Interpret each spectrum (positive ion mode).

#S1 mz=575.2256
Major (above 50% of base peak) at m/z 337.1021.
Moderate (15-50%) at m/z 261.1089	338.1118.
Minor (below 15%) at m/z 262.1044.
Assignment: Tentative composition C31H36NaO9+. RT = 4.0 min.
Fragment ions: 337.1021: C18H18NaO5+; 261.1089: C13H18NaO4+

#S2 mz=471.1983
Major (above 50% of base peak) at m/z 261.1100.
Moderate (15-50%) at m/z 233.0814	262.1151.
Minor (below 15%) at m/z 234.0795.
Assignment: C24H32NaO8+; most likely C24H32O8 as [M+Na]+. No structure assigned. RT = 4.0 min.
Fragment ions: 233.0814: C13H13O4+

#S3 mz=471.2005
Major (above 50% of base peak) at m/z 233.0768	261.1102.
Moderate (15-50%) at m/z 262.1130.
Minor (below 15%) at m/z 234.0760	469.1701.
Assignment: C24H32NaO8+; most likely C24H32O8 as [M+Na]+. No structure assigned. RT = 4.1 min.
Fragment ions: 233.0768: C11H14NaO4+

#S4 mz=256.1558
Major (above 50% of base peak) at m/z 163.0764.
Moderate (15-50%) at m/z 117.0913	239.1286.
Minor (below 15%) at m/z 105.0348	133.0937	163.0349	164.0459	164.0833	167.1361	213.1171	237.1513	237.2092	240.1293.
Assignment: C13H22NO4+; most likely C13H18O4 as [M+NH4]+. No structure assigned. This scan alone may not settle the call. RT = 4.1 min.
Fragment ions: 239.1286: C13H19O4+ (loss of NH3); 163.0764: C10H11O2+ (loss of C3H11NO2); 117.0913: C6H13O2+; 105.0348: C7H5O+

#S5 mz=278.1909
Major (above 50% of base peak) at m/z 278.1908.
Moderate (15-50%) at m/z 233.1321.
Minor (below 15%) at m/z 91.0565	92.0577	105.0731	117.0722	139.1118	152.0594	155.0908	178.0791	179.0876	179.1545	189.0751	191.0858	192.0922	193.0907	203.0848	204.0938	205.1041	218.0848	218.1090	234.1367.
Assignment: Ion formula C20H24N+; adduct and structure open. This scan alone may not settle the call. RT = 4.1 min.
Fragment ions: 278.1908: C20H24N+ (precursor); 233.1321: C18H17+ (loss of C2H7N); 191.0858: C15H11+ (loss of C5H13N); 179.0876: C14H11+ (loss of C6H13N)

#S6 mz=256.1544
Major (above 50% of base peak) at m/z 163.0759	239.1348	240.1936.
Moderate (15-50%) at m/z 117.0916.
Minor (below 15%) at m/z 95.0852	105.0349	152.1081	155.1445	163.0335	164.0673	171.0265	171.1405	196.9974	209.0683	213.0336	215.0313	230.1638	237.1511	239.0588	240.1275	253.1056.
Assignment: C13H22NO4+; most likely C13H18O4 as [M+NH4]+. No structure assigned. Class: Benzene and substituted derivatives. RT = 4.1 min.
Fragment ions: 163.0759: C10H11O2+ (loss of C3H11NO2); 155.1445: C10H19O+; 152.1081: C9H14NO+; 117.0916: C6H13O2+; 105.0349: C7H5O+; 95.0852: C7H11+

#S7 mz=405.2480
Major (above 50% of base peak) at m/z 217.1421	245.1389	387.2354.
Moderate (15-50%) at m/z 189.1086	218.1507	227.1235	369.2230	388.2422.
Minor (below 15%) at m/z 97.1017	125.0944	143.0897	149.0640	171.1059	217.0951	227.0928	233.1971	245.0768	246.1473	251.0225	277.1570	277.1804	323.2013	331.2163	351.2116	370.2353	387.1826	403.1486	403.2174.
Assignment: Tentative composition C20H37O8+. RT = 4.1 min.
Fragment ions: 387.2354: C20H35O7+ (loss of H2O); 277.1804: C17H25O3+; 245.1389: C12H21O5+; 217.1421: C11H21O4+; 125.0944: C8H13O+; 97.1017: C7H13+

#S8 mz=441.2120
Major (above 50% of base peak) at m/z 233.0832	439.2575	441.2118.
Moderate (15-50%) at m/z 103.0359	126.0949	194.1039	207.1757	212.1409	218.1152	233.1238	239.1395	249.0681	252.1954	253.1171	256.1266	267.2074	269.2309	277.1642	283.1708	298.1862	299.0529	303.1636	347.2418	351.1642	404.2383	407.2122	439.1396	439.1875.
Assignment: Tentative composition C20H34NaO9+. Another ion of the same compound would help confirm this. Some main peaks are unassigned, so the spectrum may be mixed. RT = 4.2 min

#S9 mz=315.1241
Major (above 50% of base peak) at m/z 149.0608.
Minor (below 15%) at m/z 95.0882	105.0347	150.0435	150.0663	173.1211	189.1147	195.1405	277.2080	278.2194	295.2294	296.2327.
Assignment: [M+H]+ of C18H18O5; a weak lead is Diethylene glycol dibenzoate, O=C(OCCOCCOC(=O)c1ccccc1)c1ccccc1 or something close to it. RT = 4.2 min.
Candidates for C18H18O5 [M+H]+, with the chance of each: Diethylene glycol dibenzoate, O=C(OCCOCCOC(=O)c1ccccc1)c1ccccc1, p=43%; other, p=57%
Fragment ions: 149.0608: C9H9O2+; 105.0347: C7H5O+

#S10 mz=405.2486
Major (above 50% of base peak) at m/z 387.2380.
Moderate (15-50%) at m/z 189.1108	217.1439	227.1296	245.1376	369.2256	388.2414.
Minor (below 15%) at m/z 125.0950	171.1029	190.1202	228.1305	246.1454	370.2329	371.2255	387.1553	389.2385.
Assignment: Tentative composition C20H37O8+. RT = 4.2 min.
Fragment ions: 387.2380: C20H35O7+ (loss of H2O); 369.2256: C20H33O6+ (loss of 2 H2O); 245.1376: C12H21O5+; 227.1296: C12H19O4+; 217.1439: C11H21O4+; 189.1108: C9H17O4+; 171.1029: C9H15O3+; 125.0950: C8H13O+

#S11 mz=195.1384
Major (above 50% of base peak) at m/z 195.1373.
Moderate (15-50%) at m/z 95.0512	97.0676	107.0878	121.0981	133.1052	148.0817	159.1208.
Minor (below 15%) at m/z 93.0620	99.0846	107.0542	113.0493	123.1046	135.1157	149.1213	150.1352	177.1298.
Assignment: Ion formula C12H19O2+; adduct and structure open. This scan alone may not settle the call. RT = 4.2 min

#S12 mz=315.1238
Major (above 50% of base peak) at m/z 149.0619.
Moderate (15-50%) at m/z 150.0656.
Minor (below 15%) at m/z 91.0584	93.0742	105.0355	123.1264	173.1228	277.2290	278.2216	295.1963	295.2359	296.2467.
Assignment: Ion formula C18H19O5+; adduct and structure open. This scan alone may not settle the call. Some main peaks are unassigned, so the spectrum may be mixed. RT = 4.2 min

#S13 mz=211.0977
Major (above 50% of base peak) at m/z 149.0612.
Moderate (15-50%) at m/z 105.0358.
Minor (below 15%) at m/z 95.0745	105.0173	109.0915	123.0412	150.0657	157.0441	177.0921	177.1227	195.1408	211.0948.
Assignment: Likely 2-(2-Hydroxyethoxy)ethyl benzoate, O=C(OCCOCCO)c1ccccc1 (C11H14O4, [M+H]+). This scan alone may not settle the call. RT = 4.2 min.
Candidates for C11H14O4 [M+H]+, with the chance of each: 2-(2-Hydroxyethoxy)ethyl benzoate, O=C(OCCOCCO)c1ccccc1, p=75%; other, p=25%
Fragment ions: 211.0948: C11H15O4+ (precursor); 149.0612: C9H9O2+ (loss of C2H6O2); 105.0173: C3H5O4+

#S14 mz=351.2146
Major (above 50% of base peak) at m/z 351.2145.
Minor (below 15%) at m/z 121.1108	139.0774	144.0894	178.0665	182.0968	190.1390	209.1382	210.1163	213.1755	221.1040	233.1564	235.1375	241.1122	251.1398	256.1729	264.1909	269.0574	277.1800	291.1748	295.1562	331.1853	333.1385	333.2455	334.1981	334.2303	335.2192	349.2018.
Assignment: Tentative composition C20H31O5+. This scan alone may not settle the call. RT = 4.2 min

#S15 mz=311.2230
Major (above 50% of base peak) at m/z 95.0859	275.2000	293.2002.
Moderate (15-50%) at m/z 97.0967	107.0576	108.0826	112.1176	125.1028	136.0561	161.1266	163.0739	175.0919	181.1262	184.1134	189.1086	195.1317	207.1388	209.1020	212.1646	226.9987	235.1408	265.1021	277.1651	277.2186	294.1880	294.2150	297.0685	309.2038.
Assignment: Ion formula C18H31O4+; adduct and structure open. This scan alone may not settle the call. Some main peaks are unassigned, so the spectrum may be mixed. RT = 4.2 min

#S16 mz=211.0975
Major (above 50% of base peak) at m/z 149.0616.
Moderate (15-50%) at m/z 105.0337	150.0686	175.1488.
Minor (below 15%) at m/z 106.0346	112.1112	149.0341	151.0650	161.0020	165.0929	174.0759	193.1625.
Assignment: Ion formula C11H15O4+; adduct and structure open. This scan alone may not settle the call. Some main peaks are unassigned, so the spectrum may be mixed. RT = 4.3 min

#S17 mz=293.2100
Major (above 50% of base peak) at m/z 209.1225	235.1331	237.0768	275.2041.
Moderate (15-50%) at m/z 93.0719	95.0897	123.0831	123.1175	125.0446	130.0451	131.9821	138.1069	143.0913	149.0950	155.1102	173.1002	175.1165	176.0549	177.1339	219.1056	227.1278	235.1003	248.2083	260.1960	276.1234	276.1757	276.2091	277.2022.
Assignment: Tentative composition C18H29O3+. This scan alone may not settle the call. Some main peaks are unassigned, so the spectrum may be mixed. RT = 4.3 min

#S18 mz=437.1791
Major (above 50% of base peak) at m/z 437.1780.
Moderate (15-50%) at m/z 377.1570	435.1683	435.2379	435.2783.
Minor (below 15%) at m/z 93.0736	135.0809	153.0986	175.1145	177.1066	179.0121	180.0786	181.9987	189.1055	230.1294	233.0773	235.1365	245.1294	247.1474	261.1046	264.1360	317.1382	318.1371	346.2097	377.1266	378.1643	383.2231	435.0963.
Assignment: Tentative composition C20H30NaO9+. This scan alone may not settle the call. RT = 4.3 min

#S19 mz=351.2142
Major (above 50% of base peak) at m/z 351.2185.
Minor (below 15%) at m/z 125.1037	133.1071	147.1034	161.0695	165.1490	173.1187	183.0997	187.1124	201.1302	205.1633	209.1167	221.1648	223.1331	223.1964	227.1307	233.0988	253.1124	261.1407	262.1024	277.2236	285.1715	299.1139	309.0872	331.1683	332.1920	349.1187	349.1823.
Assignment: Tentative composition C20H31O5+. This scan alone may not settle the call. RT = 4.3 min

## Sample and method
Source: Homo sapiens
MS platform: maXis
Preparation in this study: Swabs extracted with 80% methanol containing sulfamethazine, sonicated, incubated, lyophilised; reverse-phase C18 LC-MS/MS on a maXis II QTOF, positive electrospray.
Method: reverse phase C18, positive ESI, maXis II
Material: skin swab
Clinical group: deceased
Extract: 80% methanol
Treatment: decomposition of donor body outdoors
Data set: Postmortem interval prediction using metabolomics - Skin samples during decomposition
